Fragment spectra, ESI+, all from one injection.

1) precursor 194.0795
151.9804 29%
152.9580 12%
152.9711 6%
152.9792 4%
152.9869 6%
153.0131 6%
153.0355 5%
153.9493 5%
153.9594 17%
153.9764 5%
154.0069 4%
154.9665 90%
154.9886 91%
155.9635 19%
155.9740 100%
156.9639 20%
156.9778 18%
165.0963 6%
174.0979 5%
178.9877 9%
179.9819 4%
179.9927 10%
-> Likely inorganic or metal-containing ion. This scan alone may not settle the call. Observed at 4.7 min.

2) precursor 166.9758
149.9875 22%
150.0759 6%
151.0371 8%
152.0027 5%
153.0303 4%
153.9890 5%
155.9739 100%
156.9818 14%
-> Likely inorganic or metal-containing ion. Observed at 4.7 min.

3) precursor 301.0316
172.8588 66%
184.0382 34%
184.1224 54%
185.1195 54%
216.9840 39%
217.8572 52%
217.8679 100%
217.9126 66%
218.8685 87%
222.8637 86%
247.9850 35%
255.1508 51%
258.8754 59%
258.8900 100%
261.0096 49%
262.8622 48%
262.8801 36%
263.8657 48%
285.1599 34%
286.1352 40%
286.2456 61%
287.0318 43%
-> Likely inorganic or metal-containing ion. Observed at 4.7 min.

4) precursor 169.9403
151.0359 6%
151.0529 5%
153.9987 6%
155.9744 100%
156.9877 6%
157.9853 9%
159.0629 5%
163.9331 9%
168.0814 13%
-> Likely inorganic or metal-containing ion. This scan alone may not settle the call. Observed at 4.7 min.

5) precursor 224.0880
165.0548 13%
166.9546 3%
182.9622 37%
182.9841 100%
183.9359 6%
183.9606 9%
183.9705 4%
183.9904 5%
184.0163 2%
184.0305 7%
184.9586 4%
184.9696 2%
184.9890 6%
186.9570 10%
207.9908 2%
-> Likely inorganic or metal-containing ion. Observed at 4.7 min.

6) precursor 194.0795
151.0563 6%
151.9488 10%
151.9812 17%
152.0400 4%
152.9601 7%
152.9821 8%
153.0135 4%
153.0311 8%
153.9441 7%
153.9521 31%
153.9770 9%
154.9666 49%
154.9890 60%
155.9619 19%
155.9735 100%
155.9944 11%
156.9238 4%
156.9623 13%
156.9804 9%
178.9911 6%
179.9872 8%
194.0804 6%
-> Likely inorganic or metal-containing ion. This scan alone may not settle the call. Observed at 4.7 min.

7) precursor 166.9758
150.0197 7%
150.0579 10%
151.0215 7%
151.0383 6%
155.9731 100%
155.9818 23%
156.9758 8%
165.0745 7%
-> Likely inorganic or metal-containing ion. Observed at 4.7 min.

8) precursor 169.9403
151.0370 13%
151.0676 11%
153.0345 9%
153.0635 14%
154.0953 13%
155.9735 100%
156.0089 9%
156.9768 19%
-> Likely inorganic or metal-containing ion. This scan alone may not settle the call. Observed at 4.7 min.

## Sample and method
Study design: Eelgrass (Zostera marina) leaf surface and whole tissue metabolites were compared across extraction methods by LC-MS/MS to understand chemical defence against epiphytic yeasts. Surface extracts were obtained by C18 adsorption or isopropanol dipping, and whole leaf extracts by methanol extraction before and after surface removal.
Run type: blank
Method: UPLC-QTOF DDA MS/MS, 1 uL injection
Project: Zostera 171106 CDWpeak 150-1200mz
Repository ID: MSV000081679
